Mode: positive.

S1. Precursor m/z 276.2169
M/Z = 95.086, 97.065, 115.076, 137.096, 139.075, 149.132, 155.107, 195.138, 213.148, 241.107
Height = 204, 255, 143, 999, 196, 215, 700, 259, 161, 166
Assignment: Tentative formulas, best first: C14H30NO4+ (67% of fragment height). tR 4.1 min.

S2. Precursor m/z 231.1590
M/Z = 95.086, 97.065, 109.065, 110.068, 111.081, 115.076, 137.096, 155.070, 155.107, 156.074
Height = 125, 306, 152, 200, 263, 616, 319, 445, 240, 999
assignment = C7H11+ (loss of C5H12O4), C6H9O+ (loss of C6H14O3), C7H9O+ (loss of C5H14O3), -, C7H11O+ (loss of C5H12O3), C6H11O2+ (loss of C6H12O2), -, -, C9H15O2+ (loss of C3H8O2), -
Assignment: C12H23O4+; most likely C12H22O4 as [M+H]+. No structure assigned. Confidence 0.87. tR 4.0 min.

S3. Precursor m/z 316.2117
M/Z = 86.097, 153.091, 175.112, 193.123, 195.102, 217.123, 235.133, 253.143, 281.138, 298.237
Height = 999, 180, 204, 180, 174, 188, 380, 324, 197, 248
assignment = -, C9H13O2+ (loss of C7H17NO3), -, -, -, C14H17O2+ (loss of C2H13NO3), C14H19O3+ (loss of C2H11NO2), C14H21O4+ (loss of C2H9NO), -, -
Assignment: Tentative composition C16H30NO5+. Confidence 0.72. tR 4.0 min.

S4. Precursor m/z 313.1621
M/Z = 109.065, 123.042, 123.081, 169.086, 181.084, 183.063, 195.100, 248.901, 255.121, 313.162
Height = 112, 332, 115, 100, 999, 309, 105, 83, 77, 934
assignment = C7H9O+, C5H8NaO2+ (loss of C9H18O4), -, C9H13O3+ (loss of C5H13NaO3), C8H14NaO3+ (loss of C6H12O3), C7H12NaO4+ (loss of C7H14O2), C9H16NaO3+ (loss of C5H10O3), -, C11H20NaO5+ (loss of C3H6O), C14H26NaO6+ precursor
Assignment: C14H26NaO6+; most likely C14H26O6 as [M+Na]+. No structure assigned. Confidence 0.80. tR 4.1 min.

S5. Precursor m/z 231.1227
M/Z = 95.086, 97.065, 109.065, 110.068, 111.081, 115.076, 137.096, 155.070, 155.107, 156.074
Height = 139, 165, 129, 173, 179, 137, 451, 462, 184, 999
assignment = C7H11+ (loss of C4H8O5), C6H9O+ (loss of C5H10O4), C7H9O+ (loss of C4H10O4), -, C7H11O+ (loss of C4H8O4), C6H11O2+ (loss of C5H8O3), -, C8H11O3+ (loss of C3H8O2), C9H15O2+ (loss of C2H4O3), -
Assignment: C11H19O5+; most likely C11H18O5 as [M+H]+. No structure assigned. Confidence 0.82. tR 4.1 min.

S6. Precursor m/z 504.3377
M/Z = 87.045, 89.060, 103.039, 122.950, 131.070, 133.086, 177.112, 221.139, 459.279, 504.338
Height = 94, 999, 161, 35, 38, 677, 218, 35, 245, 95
assignment = C4H7O2+, C4H9O2+, C4H7O3+, -, -, C6H13O3+, C8H17O4+, -, C20H43O11+ (loss of C2H7N), C22H50NO11+ precursor
Assignment: Tentatively CCOCCOCCOCCOCCOCCOCCOCCOCCOCCOCCO (C22H46O11, [M+NH4]+). Likely class: Organooxygen compounds. Confidence 0.63. tR 4.0 min.
Chance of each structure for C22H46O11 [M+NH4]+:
CCOCCOCCOCCOCCOCCOCCOCCOCCOCCOCCO, p=0.63
OCCOCCOCCOCCOCCCCOCCOCCOCCOCCOCCO, p=0.03
something else, p=0.34

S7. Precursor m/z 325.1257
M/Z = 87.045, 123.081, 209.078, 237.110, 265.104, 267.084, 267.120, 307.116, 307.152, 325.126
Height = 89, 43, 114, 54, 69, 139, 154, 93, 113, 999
assignment = C4H7O2+, -, C9H14NaO4+ (loss of C5H8O3), C11H18NaO4+ (loss of C3H4O3), -, C11H16NaO6+ (loss of C3H6O), C12H20NaO5+ (loss of C2H2O2), C14H20NaO6+ (loss of H2O), -, C14H22NaO7+ precursor
Assignment: C14H22NaO7+; most likely C14H22O7 as [M+Na]+. No structure assigned. Confidence 0.85. tR 4.0 min.

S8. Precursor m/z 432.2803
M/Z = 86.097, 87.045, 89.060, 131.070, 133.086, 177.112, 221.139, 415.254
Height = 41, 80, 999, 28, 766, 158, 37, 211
assignment = -, C4H7O2+, C4H9O2+ (piece *CCOCCO), -, C6H13O3+ (piece *CCOCCOCCO), C8H17O4+ (piece *CCOCCOCCOCCO), -, C18H39O10+ (loss of NH3)
Assignment: Likely Nonaethylene glycol, OCCOCCOCCOCCOCCOCCOCCOCCOCCO (C18H38O10, [M+NH4]+). Likely class: Organooxygen compounds. Confidence 0.87. tR 4.0 min.
Chance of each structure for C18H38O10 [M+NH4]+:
Nonaethylene glycol, OCCOCCOCCOCCOCCOCCOCCOCCOCCO, p=0.87
something else, p=0.13

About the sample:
MS platform: Q Exactive
Method: IODA acquisition, positive mode
Run type: blank
Data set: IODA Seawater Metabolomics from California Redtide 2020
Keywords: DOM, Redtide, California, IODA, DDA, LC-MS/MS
